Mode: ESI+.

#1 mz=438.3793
strong (>30%): 89.0599 133.0860 239.1493 [C10H23O6+]
medium (5-30%): 151.0967 [C6H15O4+] 177.1124
weak (<5%): 57.0705 71.0860 87.0442 107.0704 195.1227 [C8H19O5+]
Assignment: Likely formula C23H48O6 ([M+NH4]+, ion C23H52NO6+). (p = 0.90). It comes off at 701 s.
Candidates for C23H48O6 [M+NH4]+, with the chance of each: 20% 2-[2-[2-[2-(2-tridecoxyethoxy)ethoxy]ethoxy]ethoxy]ethanol, CCCCCCCCCCCCCOCCOCCOCCOCCOCCO | 11% CCCCCCCCCCCC(C)OCCOCCOCCOCCOCCO (in silico) | 69% none of these

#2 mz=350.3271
strong (>30%): 89.0599 151.0967 [C6H15O4+]
medium (5-30%): 133.0860
weak (<5%): 57.0703 71.0861 85.1013 107.0703
Assignment: [M+NH4]+ of C19H40O4; a weak lead is 2-[2-(2-tridecoxyethoxy)ethoxy]ethanol, CCCCCCCCCCCCCOCCOCCOCCO or something close to it. (p = 0.50). It comes off at 703 s.
Candidates for C19H40O4 [M+NH4]+, with the chance of each: 50% 2-[2-(2-tridecoxyethoxy)ethoxy]ethanol, CCCCCCCCCCCCCOCCOCCOCCO | 9% 2-[2-(2-tridecan-2-yloxyethoxy)ethoxy]ethanol, CCCCCCCCCCCC(C)OCCOCCOCCO | 41% none of these

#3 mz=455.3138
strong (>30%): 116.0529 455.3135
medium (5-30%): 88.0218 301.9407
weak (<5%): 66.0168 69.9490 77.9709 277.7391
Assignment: Ion formula C27H44NaO4+; adduct and structure open. Another ion of the same compound would help confirm this. It comes off at 708 s.

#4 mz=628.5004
strong (>30%): 89.0599 [C4H9O2+] 133.0860 [C6H13O3+]
medium (5-30%): 87.0445 [C4H7O2+] 177.1124 [C8H17O4+] 415.2547 [C18H39O10+]
weak (<5%): 54.9024 400.9817
Assignment: [M+NH4]+ of C32H66O10; a weak lead is CCCCCCCCCCCCCCOCCOCCOCCOCCOCCOCCOCCOCCOCCO or something close to it. Likely class: Organooxygen compounds. (p = 0.66). It comes off at 710 s.
Candidates for C32H66O10 [M+NH4]+, with the chance of each: 66% CCCCCCCCCCCCCCOCCOCCOCCOCCOCCOCCOCCOCCOCCO | 34% none of these

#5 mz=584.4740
strong (>30%): 89.0599 [C4H9O2+] 133.0861 [C6H13O3+]
medium (5-30%): 87.0447 [C4H7O2+] 177.1122 [C8H17O4+] 371.2282 [C16H35O9+]
weak (<5%): 130.0879 221.1387 239.1483 283.1777 324.0975 327.2020
Assignment: [M+NH4]+ of C30H62O9; a weak lead is CCCCCCCCCCCCCCOCCOCCOCCOCCOCCOCCOCCOCCO or something close to it. Likely class: Organooxygen compounds. (p = 0.60). It comes off at 711 s.
Candidates for C30H62O9 [M+NH4]+, with the chance of each: 60% CCCCCCCCCCCCCCOCCOCCOCCOCCOCCOCCOCCOCCO | 40% none of these

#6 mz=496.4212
strong (>30%): 89.0599 133.0861 283.1755 [C12H27O7+] 455.3134
medium (5-30%): 177.1123
weak (<5%): 57.0705 87.0442 91.8871 107.0704 184.0736 195.1232 239.1494 315.1569 455.2475
Assignment: Likely formula C26H54O7 ([M+NH4]+, ion C26H58NO7+). Likely class: Organooxygen compounds. (p = 0.90). It comes off at 712 s.
Candidates for C26H54O7 [M+NH4]+, with the chance of each: 30% 3,6,9,12,15,18-Hexaoxadotriacontan-1-ol, CCCCCCCCCCCCCCOCCOCCOCCOCCOCCOCCO | 7% CCCCCCCCCCCCC(C)OCCOCCOCCOCCOCCOCCO (in silico) | 63% none of these

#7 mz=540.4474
strong (>30%): 89.0599 133.0860 327.2016 [C14H31O8+]
medium (5-30%): 177.1121
weak (<5%): 57.0706 87.0444 204.1987 239.1500 256.2645 283.1756 [C12H27O7+] 283.2642 284.2947 311.2947 372.9039
Assignment: [M+NH4]+ of C28H58O8; a weak lead is CCCCCCCCCCCCCCOCCOCCOCCOCCOCCOCCOCCO or something close to it. Likely class: Organooxygen compounds. (p = 0.60). It comes off at 712 s.
Candidates for C28H58O8 [M+NH4]+, with the chance of each: 60% CCCCCCCCCCCCCCOCCOCCOCCOCCOCCOCCOCCO | 40% none of these

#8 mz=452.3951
strong (>30%): 89.0599 133.0861 239.1492 [C10H23O6+]
medium (5-30%): 151.0966 [C6H15O4+] 177.1123
weak (<5%): 57.0704 71.0859 107.0706 107.0985 130.0871 155.1528 195.1225 196.9300
Assignment: Likely CCCCCCCCCCCCCCOCCOCCOCCOCCOCCO or a close isomer (C24H50O6, [M+NH4]+). Likely class: Organooxygen compounds. (p = 0.75). It comes off at 714 s.
Candidates for C24H50O6 [M+NH4]+, with the chance of each: 75% CCCCCCCCCCCCCCOCCOCCOCCOCCOCCO | 25% none of these

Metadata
Mass spectrometer: Q Exactive
Extract: methanol-water 1:1
Method: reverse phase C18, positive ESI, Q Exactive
Material: Burger
Study: Burger ingredients common human diet
MassIVE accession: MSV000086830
